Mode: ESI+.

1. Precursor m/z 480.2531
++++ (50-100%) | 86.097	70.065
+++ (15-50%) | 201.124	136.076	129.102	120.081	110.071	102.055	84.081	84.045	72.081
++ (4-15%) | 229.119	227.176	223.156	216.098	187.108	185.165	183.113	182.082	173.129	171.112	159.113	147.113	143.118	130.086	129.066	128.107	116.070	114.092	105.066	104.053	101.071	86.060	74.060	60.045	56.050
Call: Low-mass fragments fit 136.076 C8H10NO+, 86.097 C5H12N+, 84.081 C5H10N+, 72.081 C4H10N+, 70.065 C4H8N+. Possible markers: 136.076 (tyrosine immonium), 86.097 (leucine or isoleucine immonium), 84.081 (lysine or pipecolate immonium). Observed at 147 s.

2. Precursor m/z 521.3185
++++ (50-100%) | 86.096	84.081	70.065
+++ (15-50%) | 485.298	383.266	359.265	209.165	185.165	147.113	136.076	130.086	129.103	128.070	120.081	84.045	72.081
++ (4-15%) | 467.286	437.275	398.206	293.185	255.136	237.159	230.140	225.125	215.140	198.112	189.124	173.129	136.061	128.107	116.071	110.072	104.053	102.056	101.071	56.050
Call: Neutral losses: 2 H2O to 485.298, 3 H2O to 467.286, C6H10O5 to 359.265. Low-mass fragments fit 129.103 C6H13N2O+, 86.096 C5H12N+, 84.081 C5H10N+, 72.081 C4H10N+, 70.065 C4H8N+. Possible markers: 86.096 (leucine or isoleucine immonium), 84.081 (lysine or pipecolate immonium), 70.065 (proline immonium). Observed at 125 s.

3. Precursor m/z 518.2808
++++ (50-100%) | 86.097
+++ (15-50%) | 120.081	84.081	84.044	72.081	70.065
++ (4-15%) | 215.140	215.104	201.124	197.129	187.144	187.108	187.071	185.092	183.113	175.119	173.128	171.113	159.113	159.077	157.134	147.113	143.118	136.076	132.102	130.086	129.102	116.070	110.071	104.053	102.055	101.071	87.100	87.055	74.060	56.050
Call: Tentative composition C22H40N5O9+. A better scan would help confirm this. (p = 0.81). Observed at 147 s.

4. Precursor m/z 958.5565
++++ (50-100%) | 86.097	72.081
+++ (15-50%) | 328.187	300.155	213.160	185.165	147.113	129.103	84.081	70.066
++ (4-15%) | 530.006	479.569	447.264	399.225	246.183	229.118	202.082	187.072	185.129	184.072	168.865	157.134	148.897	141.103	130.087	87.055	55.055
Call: C42H76N11O14+; most likely C42H75N11O14 as [M+H]+. No structure assigned. Class: Carboxylic acids and derivatives. (p = 0.88). Observed at 167 s.

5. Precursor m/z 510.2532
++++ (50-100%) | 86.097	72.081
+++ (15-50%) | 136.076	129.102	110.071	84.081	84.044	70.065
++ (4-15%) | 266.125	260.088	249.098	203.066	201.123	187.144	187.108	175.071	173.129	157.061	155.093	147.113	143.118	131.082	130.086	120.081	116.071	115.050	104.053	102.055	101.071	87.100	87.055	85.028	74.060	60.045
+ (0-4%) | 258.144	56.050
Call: Tentative composition C21H37N5NaO8+. This ion alone may not settle the call. (p = 0.66). Observed at 136 s.

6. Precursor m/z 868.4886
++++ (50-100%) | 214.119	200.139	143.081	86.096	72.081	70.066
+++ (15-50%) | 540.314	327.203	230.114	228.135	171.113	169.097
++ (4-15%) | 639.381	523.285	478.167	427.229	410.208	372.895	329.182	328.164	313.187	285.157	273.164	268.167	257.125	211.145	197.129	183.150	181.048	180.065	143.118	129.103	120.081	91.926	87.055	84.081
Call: Low-mass fragments fit 169.097 C8H13N2O2+, 143.081 C6H11N2O2+, 86.096 C5H12N+, 72.081 C4H10N+, 70.066 C4H8N+. Possible markers: 86.096 (leucine or isoleucine immonium), 70.066 (proline immonium). Observed at 168 s.

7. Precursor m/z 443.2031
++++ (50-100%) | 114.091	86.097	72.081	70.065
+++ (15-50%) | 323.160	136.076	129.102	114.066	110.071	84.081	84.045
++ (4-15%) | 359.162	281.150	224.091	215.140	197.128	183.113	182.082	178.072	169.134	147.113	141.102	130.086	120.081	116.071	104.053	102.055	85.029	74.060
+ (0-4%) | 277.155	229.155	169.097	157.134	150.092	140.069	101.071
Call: Low-mass fragments fit 136.076 C8H10NO+, 86.097 C5H12N+, 84.081 C5H10N+, 72.081 C4H10N+, 70.065 C4H8N+. Possible markers: 136.076 (tyrosine immonium), 86.097 (leucine or isoleucine immonium), 84.081 (lysine or pipecolate immonium). Formula candidates: C21H27N6O5+ (score 0.17, explains 100%). Observed at 119 s.

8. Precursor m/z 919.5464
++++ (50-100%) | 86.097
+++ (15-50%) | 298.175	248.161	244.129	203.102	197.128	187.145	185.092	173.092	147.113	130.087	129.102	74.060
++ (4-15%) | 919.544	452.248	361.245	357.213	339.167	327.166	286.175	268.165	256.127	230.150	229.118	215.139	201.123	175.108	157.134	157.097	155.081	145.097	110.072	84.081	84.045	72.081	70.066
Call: C40H75N10O14+; most likely C20H37N5O7 as [2M+H]+. No structure assigned. This ion alone may not settle the call. (p = 0.86). Observed at 156 s.

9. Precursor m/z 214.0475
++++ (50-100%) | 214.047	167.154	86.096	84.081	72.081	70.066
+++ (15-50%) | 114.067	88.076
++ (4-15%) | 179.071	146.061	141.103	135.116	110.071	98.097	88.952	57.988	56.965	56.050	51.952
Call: Composition C10H9NNaO3+; not identified further. This ion alone may not settle the call. Observed at 135 s.

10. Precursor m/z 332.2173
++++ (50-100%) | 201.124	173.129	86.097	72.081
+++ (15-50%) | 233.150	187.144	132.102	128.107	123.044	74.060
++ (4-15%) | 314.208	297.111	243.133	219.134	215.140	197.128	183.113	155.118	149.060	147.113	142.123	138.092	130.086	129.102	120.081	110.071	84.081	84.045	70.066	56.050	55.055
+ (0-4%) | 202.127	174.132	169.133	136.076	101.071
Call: C15H30N3O5+; most likely C15H29N3O5 as [M+H]+. No structure assigned. (p = 0.98). Observed at 140 s.
Structure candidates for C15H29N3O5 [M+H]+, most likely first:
- Leu-Thr-Val, CC(C)CC(N)C(=O)NC(C(=O)NC(C(=O)O)C(C)C)C(C)O (0.07)
- Val-Thr-Leu, CC(C)CC(NC(=O)C(NC(=O)C(N)C(C)C)C(C)O)C(=O)O (0.07)
- not listed (0.86)

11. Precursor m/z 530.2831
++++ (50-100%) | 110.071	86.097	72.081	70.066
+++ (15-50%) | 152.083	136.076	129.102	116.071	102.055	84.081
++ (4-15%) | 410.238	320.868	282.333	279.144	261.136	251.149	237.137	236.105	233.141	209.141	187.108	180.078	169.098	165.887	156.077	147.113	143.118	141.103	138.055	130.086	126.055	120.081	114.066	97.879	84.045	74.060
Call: Low-mass fragments fit 110.071 C5H8N3+, 86.097 C5H12N+, 84.081 C5H10N+, 72.081 C4H10N+, 70.066 C4H8N+. Possible markers: 110.071 (histidine immonium), 86.097 (leucine or isoleucine immonium), 84.081 (lysine or pipecolate immonium). Observed at 120 s.

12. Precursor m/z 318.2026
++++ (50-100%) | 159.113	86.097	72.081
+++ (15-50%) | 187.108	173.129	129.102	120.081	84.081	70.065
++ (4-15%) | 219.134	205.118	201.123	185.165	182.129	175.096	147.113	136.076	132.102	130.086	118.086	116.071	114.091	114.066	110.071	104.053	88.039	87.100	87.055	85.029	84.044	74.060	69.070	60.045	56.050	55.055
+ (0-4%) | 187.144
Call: Tentatively Ser-Val-Leu, CC(C)CC(NC(=O)C(NC(=O)C(N)CO)C(C)C)C(=O)O or a related isomer (C14H27N3O5, [M+H]+). (p = 0.51). Observed at 135 s.
Structure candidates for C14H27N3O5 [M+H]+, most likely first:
- Ser-Val-Ile, CCC(C)C(NC(=O)C(NC(=O)C(N)CO)C(C)C)C(=O)O (0.20)
- Ser-Val-Leu, CC(C)CC(NC(=O)C(NC(=O)C(N)CO)C(C)C)C(=O)O (0.15)
- Ser-Leu-Val, CC(C)CC(NC(=O)C(N)CO)C(=O)NC(C(=O)O)C(C)C (0.07)
- not listed (0.58)

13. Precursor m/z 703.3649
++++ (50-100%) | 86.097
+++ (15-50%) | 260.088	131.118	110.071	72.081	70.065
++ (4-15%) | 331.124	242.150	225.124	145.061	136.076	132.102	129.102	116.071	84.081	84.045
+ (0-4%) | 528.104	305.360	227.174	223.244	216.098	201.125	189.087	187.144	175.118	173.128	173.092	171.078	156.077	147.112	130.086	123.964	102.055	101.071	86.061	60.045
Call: Tentative composition C29H51N8O12+. A better scan would help confirm this. (p = 0.85). Observed at 143 s.

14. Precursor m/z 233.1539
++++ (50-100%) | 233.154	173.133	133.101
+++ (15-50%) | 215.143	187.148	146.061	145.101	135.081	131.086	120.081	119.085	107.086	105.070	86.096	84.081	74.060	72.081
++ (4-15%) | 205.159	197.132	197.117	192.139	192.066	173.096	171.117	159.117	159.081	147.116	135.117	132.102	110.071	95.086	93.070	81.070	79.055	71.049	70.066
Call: Neutral losses: H2O to 215.143, CO to 205.159, CH2O2 to 187.148, C2H4O2 to 173.133. Low-mass fragments fit 173.133 C13H17+, 145.101 C11H13+, 133.101 C10H13+, 86.096 C5H12N+, 84.081 C5H10N+. Possible markers: 86.096 (leucine or isoleucine immonium), 84.081 (lysine or pipecolate immonium). Observed at 141 s.

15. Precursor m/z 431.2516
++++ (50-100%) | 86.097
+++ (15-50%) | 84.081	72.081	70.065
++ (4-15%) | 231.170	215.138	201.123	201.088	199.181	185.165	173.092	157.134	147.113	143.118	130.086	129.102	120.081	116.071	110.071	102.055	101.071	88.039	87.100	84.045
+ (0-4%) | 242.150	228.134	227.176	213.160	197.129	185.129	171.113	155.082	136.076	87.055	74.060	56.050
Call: Tentatively CCC(C)C(N)C(=O)NC(C)C(=O)NC(C(=O)NC(CCC(=O)O)C(=O)O)C(C)C or a related isomer (C19H34N4O7, [M+H]+). (p = 0.51). Observed at 143 s.
